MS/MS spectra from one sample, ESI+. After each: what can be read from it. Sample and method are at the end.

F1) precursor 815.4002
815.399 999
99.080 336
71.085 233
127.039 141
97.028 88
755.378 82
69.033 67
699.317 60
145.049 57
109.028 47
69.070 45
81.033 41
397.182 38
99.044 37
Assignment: C38H64NaO17+; most likely C38H64O17 as [M+Na]+. No structure assigned. Another ion of the same compound would help confirm this. Retention 6.9 min.
Assigned peaks: 815.399 = C38H64NaO17+ precursor; 755.378 = C36H60NaO15+ (loss of C2H4O2); 699.317 = C32H52NaO15+; 397.182 = C18H30NaO8+; 145.049 = C6H9O4+; 127.039 = C6H7O3+; 109.028 = C6H5O2+; 99.080 = C6H11O+; 99.044 = C5H7O2+; 97.028 = C5H5O2+; 81.033 = C5H5O+; 71.085 = C5H11+; 69.070 = C5H9+; 69.033 = C4H5O+

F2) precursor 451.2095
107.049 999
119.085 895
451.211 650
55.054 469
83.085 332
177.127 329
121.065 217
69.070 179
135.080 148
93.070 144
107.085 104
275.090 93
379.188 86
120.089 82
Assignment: Tentative composition C27H31O6+. Retention 6.8 min.
Assigned peaks: 451.211 = C27H31O6+ precursor; 275.090 = C15H15O5+; 177.127 = C12H17O+; 135.080 = C9H11O+; 121.065 = C8H9O+; 119.085 = C9H11+; 107.085 = C8H11+; 107.049 = C7H7O+; 93.070 = C7H9+; 83.085 = C6H11+; 69.070 = C5H9+; 55.054 = C4H7+

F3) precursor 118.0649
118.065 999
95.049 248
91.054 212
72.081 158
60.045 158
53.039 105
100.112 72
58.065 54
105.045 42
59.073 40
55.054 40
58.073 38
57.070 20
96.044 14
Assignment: Tentative composition C8H8N+. Retention 6.8 min.

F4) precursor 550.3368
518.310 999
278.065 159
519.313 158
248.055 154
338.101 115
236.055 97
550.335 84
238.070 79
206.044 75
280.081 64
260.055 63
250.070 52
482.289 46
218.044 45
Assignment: Tentative composition C30H48NO8+. Another ion of the same compound would help confirm this. Retention 6.8 min.
Assigned peaks: 550.335 = C30H48NO8+ precursor; 518.310 = C29H44NO7+ (loss of CH4O); 482.289 = C29H40NO5+ (loss of CH8O3); 280.081 = C13H14NO6+; 278.065 = C13H12NO6+; 260.055 = C13H10NO5+; 250.070 = C12H12NO5+; 248.055 = C12H10NO5+; 238.070 = C11H12NO5+; 236.055 = C11H10NO5+; 218.044 = C11H8NO4+; 206.044 = C10H8NO4+

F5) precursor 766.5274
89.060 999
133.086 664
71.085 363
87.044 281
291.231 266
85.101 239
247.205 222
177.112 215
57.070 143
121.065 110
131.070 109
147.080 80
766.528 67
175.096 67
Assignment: [M+NH4]+ of C39H72O13; a weak lead is CCCCCCCCCc1ccc(OCCOCCOCCOCCOCCOCCOCCOCCOCCOCCOCCOCCO)cc1 or something close to it. Retention 7.0 min.
Structure candidates for C39H72O13 [M+NH4]+, most likely first: CCCCCCCCCc1ccc(OCCOCCOCCOCCOCCOCCOCCOCCOCCOCCOCCOCCO)cc1, p=33%; CCCCCCC(C)(C)c1ccc(OCCOCCOCCOCCOCCOCCOCCOCCOCCOCCOCCOCCO)cc1, p=4%; none of these, p=63%
Assigned peaks: 766.528 = C39H76NO13+ precursor; 291.231 = C19H31O2+; 247.205 = C17H27O+; 177.112 = C8H17O4+; 175.096 = C8H15O4+; 147.080 = C10H11O+; 133.086 = C6H13O3+; 131.070 = C6H11O3+; 121.065 = C8H9O+; 89.060 = C4H9O2+; 87.044 = C4H7O2+; 85.101 = C6H13+; 71.085 = C5H11+; 57.070 = C4H9+

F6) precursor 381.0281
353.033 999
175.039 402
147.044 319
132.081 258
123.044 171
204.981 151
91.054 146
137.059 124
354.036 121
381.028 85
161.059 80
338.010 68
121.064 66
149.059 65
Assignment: Tentative composition C18H15Cl2O5+. Retention 6.9 min.
Assigned peaks: 381.028 = C18H15Cl2O5+ precursor; 353.033 = C17H15Cl2O4+ (loss of CO); 204.981 = C8H7Cl2O2+; 175.039 = C10H7O3+; 161.059 = C10H9O2+; 149.059 = C9H9O2+; 147.044 = C9H7O2+; 137.059 = C8H9O2+; 123.044 = C7H7O2+; 121.064 = C8H9O+; 91.054 = C7H7+

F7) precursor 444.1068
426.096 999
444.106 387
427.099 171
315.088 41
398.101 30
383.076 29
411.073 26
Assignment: C25H18NO7+; most likely C25H17NO7 as [M+H]+. No structure assigned. Retention 6.8 min.
Structure candidates for C25H17NO7 [M+H]+, most likely first: COc1ccc2c3c(n(-c4ccc(O)c(C(=O)O)c4)c(=O)c2c1OC)-c1ccccc1C3=O, p=35%; none of these, p=65%
Assigned peaks: 444.106 = C25H18NO7+ precursor; 426.096 = C25H16NO6+ (loss of H2O)

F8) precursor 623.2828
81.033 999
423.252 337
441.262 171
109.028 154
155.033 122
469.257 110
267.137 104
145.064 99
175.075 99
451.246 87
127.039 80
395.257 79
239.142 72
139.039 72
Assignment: Tentative formulas, best first: C35H43O10+, score 0.56. Top candidate: [M+H]+ of C35H42O10. Assuming C35H43O10+: fragment formulas: 469.257 C28H37O6+, 451.246 C28H35O5+, 441.262 C27H37O5+, 423.252 C27H35O4+, 395.257 C26H35O3+, 267.137 C18H19O2+, 239.142 C17H19O+, 175.075 C11H11O2+, 155.033 C7H7O4+, 145.064 C10H9O+, 139.039 C7H7O3+, 127.039 C6H7O3+, 109.028 C6H5O2+, 81.033 C5H5O+. Retention 7.0 min.

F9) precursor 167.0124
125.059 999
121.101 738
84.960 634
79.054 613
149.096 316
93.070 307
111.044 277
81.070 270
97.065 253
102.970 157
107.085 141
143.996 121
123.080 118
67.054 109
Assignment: Tentative composition C11H3O2+. Possibly formed in the source. Much of the strong signal is not assigned to this ion. Retention 7.1 min.

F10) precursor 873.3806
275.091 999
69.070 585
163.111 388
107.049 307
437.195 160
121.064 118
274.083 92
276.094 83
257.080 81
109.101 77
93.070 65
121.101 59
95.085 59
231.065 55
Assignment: Fragments with one fitting formula: 163.111 C11H15O+, 121.101 C9H13+, 121.064 C8H9O+, 109.101 C8H13+, 107.049 C7H7O+, 95.085 C7H11+, 93.070 C7H9+, 69.070 C5H9+. Retention 7.0 min.

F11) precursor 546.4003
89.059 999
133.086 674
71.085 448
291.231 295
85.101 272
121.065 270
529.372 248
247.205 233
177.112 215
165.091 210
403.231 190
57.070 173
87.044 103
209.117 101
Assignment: [M+NH4]+ of C29H52O8; a weak lead is CCCCCCCCCc1ccc(OCCOCCOCCOCCOCCOCCOCCO)cc1 or something close to it. Retention 7.0 min.
Structure candidates for C29H52O8 [M+NH4]+, most likely first: CCCCCCCCCc1ccc(OCCOCCOCCOCCOCCOCCOCCO)cc1, p=22%; CCCCCCC(C)(C)c1ccc(OCCOCCOCCOCCOCCOCCOCCO)cc1, p=18%; none of these, p=60%
Assigned peaks: 529.372 = C29H53O8+ (loss of NH3); 403.231 = C20H35O8+; 291.231 = C19H31O2+; 247.205 = C17H27O+; 209.117 = C12H17O3+; 165.091 = C10H13O2+; 121.065 = C8H9O+; 87.044 = C4H7O2+; 85.101 = C6H13+; 71.085 = C5H11+; 57.070 = C4H9+

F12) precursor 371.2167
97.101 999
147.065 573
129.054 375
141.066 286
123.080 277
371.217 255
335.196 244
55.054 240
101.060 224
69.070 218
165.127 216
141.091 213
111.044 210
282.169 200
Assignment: Tentative composition C21H32NaO4+. Another ion of the same compound would help confirm this. Retention 6.9 min.
Assigned peaks: 371.217 = C21H32NaO4+ precursor; 165.127 = C11H17O+; 147.065 = C6H11O4+; 141.091 = C8H13O2+; 129.054 = C6H9O3+; 123.080 = C8H11O+; 111.044 = C6H7O2+; 101.060 = C5H9O2+; 97.101 = C7H13+; 69.070 = C5H9+; 55.054 = C4H7+

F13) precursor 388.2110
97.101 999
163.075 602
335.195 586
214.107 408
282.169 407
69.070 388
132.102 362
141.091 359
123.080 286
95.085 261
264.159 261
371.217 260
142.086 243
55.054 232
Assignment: Tentative composition C22H30NO5+. This scan alone may not settle the call. Retention 6.8 min.
Assigned peaks: 282.169 = C15H24NO4+; 264.159 = C15H22NO3+; 214.107 = C10H16NO4+; 163.075 = C10H11O2+; 142.086 = C7H12NO2+; 141.091 = C8H13O2+; 132.102 = C6H14NO2+; 123.080 = C8H11O+; 97.101 = C7H13+; 95.085 = C7H11+; 69.070 = C5H9+; 55.054 = C4H7+

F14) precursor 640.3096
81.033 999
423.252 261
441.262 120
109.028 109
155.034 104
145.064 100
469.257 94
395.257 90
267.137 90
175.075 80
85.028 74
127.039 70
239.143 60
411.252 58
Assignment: Tentative formulas, best first: C35H46NO10+, score 0.58. Assuming C35H46NO10+: fragment formulas: 469.257 C28H37O6+, 441.262 C27H37O5+, 423.252 C27H35O4+, 411.252 C26H35O4+, 395.257 C26H35O3+, 267.137 C18H19O2+, 239.143 C17H19O+, 175.075 C11H11O2+, 155.034 C7H7O4+, 145.064 C10H9O+, 127.039 C6H7O3+, 109.028 C6H5O2+, 85.028 C4H5O2+, 81.033 C5H5O+. Retention 7.0 min.

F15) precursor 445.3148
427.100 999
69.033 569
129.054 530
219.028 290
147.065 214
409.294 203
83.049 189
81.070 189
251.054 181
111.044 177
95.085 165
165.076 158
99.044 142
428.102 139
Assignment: Composition C24H45O7+; not identified further. Retention 6.8 min.
Assigned peaks: 409.294 = C24H41O5+ (loss of 2 H2O); 165.076 = C6H13O5+; 147.065 = C6H11O4+; 129.054 = C6H9O3+; 111.044 = C6H7O2+; 99.044 = C5H7O2+; 95.085 = C7H11+; 83.049 = C5H7O+; 81.070 = C6H9+; 69.033 = C4H5O+

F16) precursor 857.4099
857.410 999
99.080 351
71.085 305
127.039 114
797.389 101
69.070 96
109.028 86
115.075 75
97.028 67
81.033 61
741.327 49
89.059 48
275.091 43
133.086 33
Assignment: Tentative composition C40H66NaO18+. Another ion of the same compound would help confirm this. Retention 6.9 min.
Assigned peaks: 857.410 = C40H66NaO18+ precursor; 797.389 = C38H62NaO16+ (loss of C2H4O2); 741.327 = C34H54NaO16+; 275.091 = C15H15O5+; 133.086 = C6H13O3+; 127.039 = C6H7O3+; 115.075 = C6H11O2+; 109.028 = C6H5O2+; 99.080 = C6H11O+; 97.028 = C5H5O2+; 89.059 = C4H9O2+; 81.033 = C5H5O+; 71.085 = C5H11+; 69.070 = C5H9+

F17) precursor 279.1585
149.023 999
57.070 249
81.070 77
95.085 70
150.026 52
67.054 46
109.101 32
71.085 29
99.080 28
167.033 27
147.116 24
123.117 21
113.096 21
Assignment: [M+H]+ of C16H22O4; a weak lead is Dibutyl phthalate, CCCCOC(=O)c1ccccc1C(=O)OCCCC or something close to it. Class: Benzene and substituted derivatives. Retention 6.9 min.
Structure candidates for C16H22O4 [M+H]+, most likely first: Dibutyl phthalate, CCCCOC(=O)c1ccccc1C(=O)OCCCC, p=65%; Diisobutyl phthalate, CC(C)COC(=O)c1ccccc1C(=O)OCC(C)C, p=6%; none of these, p=29%
Assigned peaks: 149.023 = C8H5O3+; 95.085 = C7H11+; 81.070 = C6H9+; 67.054 = C5H7+; 57.070 = C4H9+

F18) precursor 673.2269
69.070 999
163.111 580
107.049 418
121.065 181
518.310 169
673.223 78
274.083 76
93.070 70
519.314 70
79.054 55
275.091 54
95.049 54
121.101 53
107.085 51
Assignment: Fragments with one fitting formula: 163.111 C11H15O+, 121.101 C9H13+, 121.065 C8H9O+, 107.085 C8H11+, 107.049 C7H7O+, 95.049 C6H7O+, 93.070 C7H9+, 79.054 C6H7+, 69.070 C5H9+. Retention 6.8 min.

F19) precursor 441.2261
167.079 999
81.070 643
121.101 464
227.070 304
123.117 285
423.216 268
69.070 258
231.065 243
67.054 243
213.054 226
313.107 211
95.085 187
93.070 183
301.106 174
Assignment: Tentative composition C26H33O6+. Another ion of the same compound would help confirm this. Retention 6.9 min.
Assigned peaks: 423.216 = C26H31O5+ (loss of H2O); 313.107 = C18H17O5+; 301.106 = C17H17O5+; 231.065 = C13H11O4+; 227.070 = C14H11O3+; 213.054 = C13H9O3+; 123.117 = C9H15+; 121.101 = C9H13+; 95.085 = C7H11+; 93.070 = C7H9+; 81.070 = C6H9+; 69.070 = C5H9+; 67.054 = C5H7+

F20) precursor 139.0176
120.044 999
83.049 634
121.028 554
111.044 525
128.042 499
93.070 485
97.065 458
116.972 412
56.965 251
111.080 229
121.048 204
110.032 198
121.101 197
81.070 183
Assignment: Probably not a sample metabolite as such: calcium adduct ion, CaC4H7N2O+. This scan alone may not settle the call. Retention 7.0 min.

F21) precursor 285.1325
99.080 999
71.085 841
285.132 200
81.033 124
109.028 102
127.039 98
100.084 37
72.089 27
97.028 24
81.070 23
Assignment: Tentative composition C14H21O6+. Retention 7.1 min.
Structure candidates for C14H20O6 [M+H]+, most likely first: CC(=O)OC1COC2C1OC1OC3(CCCCC3)OC12, p=13%; none of these, p=87%
Assigned peaks: 285.132 = C14H21O6+ precursor; 127.039 = C6H7O3+; 109.028 = C6H5O2+; 99.080 = C6H11O+; 81.033 = C5H5O+; 71.085 = C5H11+

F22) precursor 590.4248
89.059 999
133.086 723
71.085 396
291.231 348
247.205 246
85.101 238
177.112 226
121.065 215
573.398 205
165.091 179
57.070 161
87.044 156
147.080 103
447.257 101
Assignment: [M+NH4]+ of C31H56O9; a weak lead is CCCCCCCCCc1ccc(OCCOCCOCCOCCOCCOCCOCCOCCO)cc1 or something close to it. Class: Phenol ethers. Retention 7.1 min.
Structure candidates for C31H56O9 [M+NH4]+, most likely first: CCCCCCCCCc1ccc(OCCOCCOCCOCCOCCOCCOCCOCCO)cc1, p=30%; CCCCCCC(C)(C)c1ccc(OCCOCCOCCOCCOCCOCCOCCOCCO)cc1, p=20%; none of these, p=50%
Assigned peaks: 573.398 = C31H57O9+ (loss of NH3); 447.257 = C22H39O9+; 291.231 = C19H31O2+; 247.205 = C17H27O+; 165.091 = C10H13O2+; 147.080 = C10H11O+; 121.065 = C8H9O+; 87.044 = C4H7O2+; 85.101 = C6H13+; 71.085 = C5H11+; 57.070 = C4H9+

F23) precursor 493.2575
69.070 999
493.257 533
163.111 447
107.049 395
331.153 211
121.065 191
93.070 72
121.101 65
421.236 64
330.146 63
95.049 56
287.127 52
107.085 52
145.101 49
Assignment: Tentative composition C30H37O6+. This scan alone may not settle the call. Retention 6.8 min.
Assigned peaks: 493.257 = C30H37O6+ precursor; 421.236 = C27H33O4+ (loss of C3H4O2); 331.153 = C19H23O5+; 287.127 = C17H19O4+; 163.111 = C11H15O+; 145.101 = C11H13+; 121.101 = C9H13+; 121.065 = C8H9O+; 107.085 = C8H11+; 107.049 = C7H7O+; 95.049 = C6H7O+; 93.070 = C7H9+; 69.070 = C5H9+

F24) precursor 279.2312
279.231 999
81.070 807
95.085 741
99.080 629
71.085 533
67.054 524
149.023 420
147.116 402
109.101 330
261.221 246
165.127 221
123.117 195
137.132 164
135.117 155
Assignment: Composition C18H31O2+; not identified further. Class: Fatty Acyls. Retention 7.0 min.
Assigned peaks: 279.231 = C18H31O2+ precursor; 261.221 = C18H29O+ (loss of H2O); 165.127 = C11H17O+; 147.116 = C11H15+; 137.132 = C10H17+; 135.117 = C10H15+; 123.117 = C9H15+; 109.101 = C8H13+; 99.080 = C6H11O+; 95.085 = C7H11+; 81.070 = C6H9+; 71.085 = C5H11+; 67.054 = C5H7+

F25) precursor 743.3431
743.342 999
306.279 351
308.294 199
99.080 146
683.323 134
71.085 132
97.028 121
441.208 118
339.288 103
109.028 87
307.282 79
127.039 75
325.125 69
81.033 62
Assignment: C34H56NaO16+; most likely C34H56O16 as [M+Na]+. No structure assigned. Class: Saccharolipids. Retention 7.0 min.
Assigned peaks: 743.342 = C34H56NaO16+ precursor; 683.323 = C32H52NaO14+ (loss of C2H4O2); 441.208 = C20H34NaO9+; 339.288 = C21H39O3+; 325.125 = C14H22NaO7+; 127.039 = C6H7O3+; 109.028 = C6H5O2+; 99.080 = C6H11O+; 97.028 = C5H5O2+; 81.033 = C5H5O+; 71.085 = C5H11+

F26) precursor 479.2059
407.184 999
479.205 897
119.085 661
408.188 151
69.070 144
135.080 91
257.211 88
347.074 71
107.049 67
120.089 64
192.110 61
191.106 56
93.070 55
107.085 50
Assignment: [M+H-H2O]+ of C28H32O8; best candidate, uncertain: bisorbibutenolide, CC=CC=CC(=O)C1C(C2(C)OC(=O)C(C)=C2O)C2C(=C(O)C=CC=CC)C(=O)C1(C)C(=O)C2(C)O. This scan alone may not settle the call. Retention 6.8 min.
Structure candidates for C28H32O8 [M+H-H2O]+, most likely first: bisorbibutenolide, CC=CC=CC(=O)C1C(C2(C)OC(=O)C(C)=C2O)C2C(=C(O)C=CC=CC)C(=O)C1(C)C(=O)C2(C)O, p=60%; none of these, p=40%
Assigned peaks: 479.205 = C28H31O7+ precursor; 407.184 = C25H27O5+ (loss of C3H4O2); 191.106 = C12H15O2+; 135.080 = C9H11O+; 119.085 = C9H11+; 107.085 = C8H11+; 107.049 = C7H7O+; 93.070 = C7H9+; 69.070 = C5H9+

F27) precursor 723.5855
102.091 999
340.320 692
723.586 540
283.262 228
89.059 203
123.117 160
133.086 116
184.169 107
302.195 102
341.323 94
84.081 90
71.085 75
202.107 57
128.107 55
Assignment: Tentative composition C42H79N2O7+. This scan alone may not settle the call. Retention 7.0 min.
Assigned peaks: 723.586 = C42H79N2O7+ precursor; 340.320 = C21H42NO2+; 302.195 = C15H28NO5+; 283.262 = C18H35O2+; 202.107 = C9H16NO4+; 184.169 = C11H22NO+; 128.107 = C7H14NO+; 123.117 = C9H15+; 102.091 = C5H12NO+; 84.081 = C5H10N+; 71.085 = C5H11+

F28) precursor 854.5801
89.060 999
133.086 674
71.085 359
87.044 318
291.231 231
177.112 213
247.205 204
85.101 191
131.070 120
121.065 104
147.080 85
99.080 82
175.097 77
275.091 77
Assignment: [M+NH4]+ of C43H80O15; a weak lead is CCCCCCCCCc1ccc(OCCOCCOCCOCCOCCOCCOCCOCCOCCOCCOCCOCCOCCOCCO)cc1 or something close to it. Retention 7.0 min.
Structure candidates for C43H80O15 [M+NH4]+, most likely first: CCCCCCCCCc1ccc(OCCOCCOCCOCCOCCOCCOCCOCCOCCOCCOCCOCCOCCOCCO)cc1, p=33%; CCC(C)CCC(CC)c1ccc(OCCOCCOCCOCCOCCOCCOCCOCCOCCOCCOCCOCCOCCOCCO)cc1, p=6%; CCCCCCC(C)(C)c1ccc(OCCOCCOCCOCCOCCOCCOCCOCCOCCOCCOCCOCCOCCOCCO)cc1, p=4%; none of these, p=57%
Assigned peaks: 291.231 = C19H31O2+; 275.091 = C15H15O5+; 247.205 = C17H27O+; 177.112 = C8H17O4+; 175.097 = C8H15O4+; 147.080 = C10H11O+; 133.086 = C6H13O3+; 131.070 = C6H11O3+; 121.065 = C8H9O+; 99.080 = C6H11O+; 89.060 = C4H9O2+; 87.044 = C4H7O2+; 85.101 = C6H13+; 71.085 = C5H11+

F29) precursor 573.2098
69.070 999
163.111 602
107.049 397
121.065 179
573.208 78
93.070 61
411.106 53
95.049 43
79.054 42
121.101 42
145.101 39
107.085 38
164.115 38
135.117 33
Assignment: Tentative formulas, best first: C33H33O9+, score 0.56. Top candidate: [M+H]+ of C33H32O9. Assuming C33H33O9+: fragments: 411.106 C22H19O8+, 163.111 C11H15O+, 121.101 C9H13+, 121.065 C8H9O+, 107.049 C7H7O+, 95.049 C6H7O+, 93.070 C7H9+, 79.054 C6H7+, 69.070 C5H9+. Retention 7.0 min.

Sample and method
Sample origin: Alternaria
Instrument: Q Exactive
Extract: ethyl acetate
Time: 3 weeks
Method: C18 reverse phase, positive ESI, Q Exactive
Material: fungal culture extract
Data set: Chemical and Genetic Fungal Diversity
Keywords: LCMS, ALTERNARIA
